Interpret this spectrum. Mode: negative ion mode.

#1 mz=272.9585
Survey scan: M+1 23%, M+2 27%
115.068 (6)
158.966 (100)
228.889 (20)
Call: Reads as inorganic or metal-containing ion. This scan alone may not settle the call. (p = 0.78). RT 4.9 min. Collision energy 35.

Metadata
Listed for the study as a whole: Jatropha curcas, blank sample
Mass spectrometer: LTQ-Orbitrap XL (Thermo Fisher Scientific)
Sample metadata: isolate: KDRI2022_SE15_JC0003; tissue: fruit; organism: Jatropha curcas; dev stage: stage 3
Data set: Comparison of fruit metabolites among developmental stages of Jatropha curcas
